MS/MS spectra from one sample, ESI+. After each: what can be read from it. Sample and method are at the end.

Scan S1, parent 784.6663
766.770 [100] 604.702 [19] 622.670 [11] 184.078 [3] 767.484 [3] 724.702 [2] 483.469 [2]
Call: Tentative composition C46H90NO8+. This scan alone may not settle the call. Much of the strong signal is not assigned to this ion. Observed at 23.6 min.

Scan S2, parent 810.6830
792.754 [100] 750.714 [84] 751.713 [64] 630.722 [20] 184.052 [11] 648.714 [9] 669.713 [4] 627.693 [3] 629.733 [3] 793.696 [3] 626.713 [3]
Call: Tentative composition C48H92NO8+. This scan alone may not settle the call. Much of the strong signal is not assigned to this ion. Observed at 23.6 min.

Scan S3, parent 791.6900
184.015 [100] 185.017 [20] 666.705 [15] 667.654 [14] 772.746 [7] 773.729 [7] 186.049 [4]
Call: A weak lead: SM 40:0;O2, C45H93N2O6P, [M+H]+. The selected precursor is its M+2 isotope peak. Estimated probability 0.51. Observed at 23.7 min.

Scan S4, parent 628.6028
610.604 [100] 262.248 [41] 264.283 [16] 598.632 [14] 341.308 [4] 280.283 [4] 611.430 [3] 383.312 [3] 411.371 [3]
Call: Ion formula C42H78NO2+; adduct and structure open. This scan alone may not settle the call. Much of the strong signal is not assigned to this ion. Observed at 23.7 min.

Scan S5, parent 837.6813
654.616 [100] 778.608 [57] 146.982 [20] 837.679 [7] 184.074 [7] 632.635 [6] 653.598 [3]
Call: Likely the lipid SM 42:1;O2 (C47H95N2O6P, [M+Na]+). Estimated probability 0.82. Observed at 23.7 min.
Annotated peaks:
  m/z 146.982 C2H5NaO4P+
  m/z 632.635 C42H82NO2+
  m/z 778.608 C44H86NNaO6P+ (loss of C3H9N)
  m/z 837.679 precursor

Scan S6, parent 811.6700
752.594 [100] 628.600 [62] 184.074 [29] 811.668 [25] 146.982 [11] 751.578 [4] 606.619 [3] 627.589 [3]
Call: Likely the lipid SM 40:0;O2 (C45H93N2O6P, [M+Na]+). Estimated probability 0.77. Observed at 23.7 min.
Annotated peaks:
  m/z 146.982 C2H5NaO4P+
  m/z 752.594 C42H84NNaO6P+ (loss of C3H9N)
  m/z 811.668 precursor

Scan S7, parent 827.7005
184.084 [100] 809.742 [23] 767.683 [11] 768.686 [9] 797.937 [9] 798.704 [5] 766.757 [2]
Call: A weak lead: SM 43:2;O2, C48H95N2O6P, [M+H]+. This scan alone may not settle the call. Estimated probability 0.68. Observed at 23.8 min.
Annotated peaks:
  m/z 184.084 C8H12N2O3+•

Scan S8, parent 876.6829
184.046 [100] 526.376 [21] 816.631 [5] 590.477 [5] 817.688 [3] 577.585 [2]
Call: Tentative composition C52H95NO7P+. This scan alone may not settle the call. Observed at 23.8 min.

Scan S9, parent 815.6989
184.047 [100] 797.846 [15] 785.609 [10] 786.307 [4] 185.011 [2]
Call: Tentative composition C47H96N2O6P+. Observed at 23.8 min.

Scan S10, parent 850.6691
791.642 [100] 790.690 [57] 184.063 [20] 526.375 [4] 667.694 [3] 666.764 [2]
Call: Tentative composition C50H93NO7P+. This scan alone may not settle the call. Much of the strong signal is not assigned to this ion. Observed at 23.9 min.

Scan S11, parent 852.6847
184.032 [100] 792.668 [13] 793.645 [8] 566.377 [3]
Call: Tentative composition C50H95NO7P+. This scan alone may not settle the call. Observed at 24.0 min.

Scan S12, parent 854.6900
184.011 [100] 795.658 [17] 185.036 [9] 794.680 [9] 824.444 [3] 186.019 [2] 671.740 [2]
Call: Tentative composition C50H95NO7P+. The selected precursor is its M+2 isotope peak. Observed at 24.0 min.

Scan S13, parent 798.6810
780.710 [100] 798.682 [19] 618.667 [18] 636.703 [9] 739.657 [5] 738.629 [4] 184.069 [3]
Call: Ion formula C47H92NO8+; adduct and structure open. This scan alone may not settle the call. Much of the strong signal is not assigned to this ion. Observed at 24.1 min.

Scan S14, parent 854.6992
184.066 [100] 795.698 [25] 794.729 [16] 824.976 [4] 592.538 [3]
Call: Tentative composition C50H97NO7P+. This scan alone may not settle the call. Estimated probability 0.79. Observed at 24.2 min.
Annotated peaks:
  m/z 795.698 C49H96O5P+ (loss of CHNO2)

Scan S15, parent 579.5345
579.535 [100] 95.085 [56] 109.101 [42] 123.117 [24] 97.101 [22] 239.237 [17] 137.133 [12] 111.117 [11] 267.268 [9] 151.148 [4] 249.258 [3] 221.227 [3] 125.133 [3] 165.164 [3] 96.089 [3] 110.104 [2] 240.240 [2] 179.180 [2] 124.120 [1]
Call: Tentative composition C37H71O4+. Observed at 24.2 min.
Annotated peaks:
  m/z 95.085 C7H11+
  m/z 97.101 C7H13+
  m/z 109.101 C8H13+
  m/z 111.117 C8H15+
  m/z 123.117 C9H15+
  m/z 125.133 C9H17+
  m/z 137.133 C10H17+
  m/z 151.148 C11H19+
  m/z 165.164 C12H21+
  m/z 221.227 C16H29+
  m/z 239.237 C16H31O+
  m/z 249.258 C18H33+
  m/z 267.268 C18H35O+
  m/z 579.535 precursor

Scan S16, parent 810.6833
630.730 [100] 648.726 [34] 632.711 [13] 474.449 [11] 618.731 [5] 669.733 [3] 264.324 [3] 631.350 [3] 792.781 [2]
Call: Ion formula C48H92NO8+; adduct and structure open. This scan alone may not settle the call. Much of the strong signal is not assigned to this ion. Observed at 24.2 min.

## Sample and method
Sample origin: Homo sapiens
Acquired on: LTQ Velos ETD
Method: LC-MS/MS lipidomics, positive mode
Clinical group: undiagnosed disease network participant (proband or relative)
Material: blood plasma
Study: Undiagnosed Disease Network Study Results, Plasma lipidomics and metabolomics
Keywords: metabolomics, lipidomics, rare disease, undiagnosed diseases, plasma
